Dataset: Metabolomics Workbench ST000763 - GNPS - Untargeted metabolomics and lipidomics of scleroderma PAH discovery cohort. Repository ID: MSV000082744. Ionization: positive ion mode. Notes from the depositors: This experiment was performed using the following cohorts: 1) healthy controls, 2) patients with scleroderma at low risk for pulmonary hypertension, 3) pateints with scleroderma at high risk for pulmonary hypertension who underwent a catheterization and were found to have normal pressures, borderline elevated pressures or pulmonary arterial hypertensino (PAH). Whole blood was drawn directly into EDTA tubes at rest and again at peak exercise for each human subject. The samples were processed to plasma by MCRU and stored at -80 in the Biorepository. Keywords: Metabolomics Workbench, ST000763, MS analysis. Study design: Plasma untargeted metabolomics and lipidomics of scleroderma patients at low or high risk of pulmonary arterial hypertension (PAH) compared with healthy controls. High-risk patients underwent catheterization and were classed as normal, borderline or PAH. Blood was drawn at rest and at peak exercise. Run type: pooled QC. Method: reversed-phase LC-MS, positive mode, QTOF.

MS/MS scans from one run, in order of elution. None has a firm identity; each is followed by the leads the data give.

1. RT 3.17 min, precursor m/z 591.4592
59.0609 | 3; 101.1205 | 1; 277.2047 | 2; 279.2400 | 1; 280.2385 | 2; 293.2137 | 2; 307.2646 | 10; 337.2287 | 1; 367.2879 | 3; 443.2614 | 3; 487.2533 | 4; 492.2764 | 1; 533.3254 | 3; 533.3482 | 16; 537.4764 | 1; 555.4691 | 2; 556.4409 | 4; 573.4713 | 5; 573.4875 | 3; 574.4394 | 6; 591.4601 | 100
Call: Best ion formula, uncertain: C31H63N2O8+. This ion alone may not settle the call.

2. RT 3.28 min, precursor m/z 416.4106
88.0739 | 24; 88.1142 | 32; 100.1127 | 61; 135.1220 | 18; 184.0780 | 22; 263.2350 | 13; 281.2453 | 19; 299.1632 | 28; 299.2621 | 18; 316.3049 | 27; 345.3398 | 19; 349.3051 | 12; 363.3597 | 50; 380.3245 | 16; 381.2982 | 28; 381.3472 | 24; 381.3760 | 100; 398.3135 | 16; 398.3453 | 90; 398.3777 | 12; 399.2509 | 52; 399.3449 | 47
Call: Best ion formula, uncertain: C25H54NO3+.

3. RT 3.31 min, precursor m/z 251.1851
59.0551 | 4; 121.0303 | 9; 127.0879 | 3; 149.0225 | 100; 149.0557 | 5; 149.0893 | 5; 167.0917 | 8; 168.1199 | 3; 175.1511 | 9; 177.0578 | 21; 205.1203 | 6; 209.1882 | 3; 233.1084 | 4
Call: Best ion formula, uncertain: C12H27O5+. The call may need more than this one scan. Some main peaks are unassigned, so the spectrum may be mixed.

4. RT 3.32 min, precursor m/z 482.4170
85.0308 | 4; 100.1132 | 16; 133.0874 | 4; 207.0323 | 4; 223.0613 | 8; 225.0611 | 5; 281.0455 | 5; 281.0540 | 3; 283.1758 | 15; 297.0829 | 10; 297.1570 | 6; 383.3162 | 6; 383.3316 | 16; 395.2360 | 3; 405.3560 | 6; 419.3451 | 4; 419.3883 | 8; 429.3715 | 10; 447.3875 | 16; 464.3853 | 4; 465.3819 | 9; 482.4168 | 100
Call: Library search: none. Formula: undetermined. By mass alone: 100.1132 C6H14N+.

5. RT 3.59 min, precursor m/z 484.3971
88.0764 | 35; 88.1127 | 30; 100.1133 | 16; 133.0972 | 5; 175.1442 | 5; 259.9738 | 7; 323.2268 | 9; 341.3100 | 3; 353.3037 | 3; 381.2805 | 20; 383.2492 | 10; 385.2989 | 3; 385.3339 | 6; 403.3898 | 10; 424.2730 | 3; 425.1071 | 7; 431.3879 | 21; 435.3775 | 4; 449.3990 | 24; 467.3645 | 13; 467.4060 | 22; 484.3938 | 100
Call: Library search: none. Formula: undetermined. By mass alone: 133.0972 C5H13N2O2+, 88.1127 C5H14N+, 88.0764 C4H10NO+.

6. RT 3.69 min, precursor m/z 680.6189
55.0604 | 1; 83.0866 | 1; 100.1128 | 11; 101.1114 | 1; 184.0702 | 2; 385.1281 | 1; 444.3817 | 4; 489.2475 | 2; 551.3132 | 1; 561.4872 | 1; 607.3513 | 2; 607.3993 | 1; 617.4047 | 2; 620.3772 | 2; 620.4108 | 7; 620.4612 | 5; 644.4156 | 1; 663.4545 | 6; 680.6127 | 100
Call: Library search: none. Formula: undetermined. By mass alone: 100.1128 C6H14N+, 83.0866 C6H11+.

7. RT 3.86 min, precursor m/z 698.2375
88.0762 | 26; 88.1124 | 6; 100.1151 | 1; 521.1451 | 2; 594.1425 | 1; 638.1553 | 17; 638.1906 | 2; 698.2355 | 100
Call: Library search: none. Ranked ion formulas (unconfirmed): C42H36NO9+, score 0.12. By mass alone: 88.1124 C5H14N+, 88.0762 C4H10NO+.

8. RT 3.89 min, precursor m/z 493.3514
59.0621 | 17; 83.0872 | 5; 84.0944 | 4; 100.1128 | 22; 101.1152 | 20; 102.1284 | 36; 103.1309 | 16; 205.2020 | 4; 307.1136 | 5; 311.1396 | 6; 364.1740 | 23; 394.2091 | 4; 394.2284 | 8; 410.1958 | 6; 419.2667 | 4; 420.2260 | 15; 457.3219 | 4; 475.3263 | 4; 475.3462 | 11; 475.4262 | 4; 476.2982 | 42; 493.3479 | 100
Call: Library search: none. Formula: undetermined. By mass alone: 102.1284 C6H16N+, 100.1128 C6H14N+.
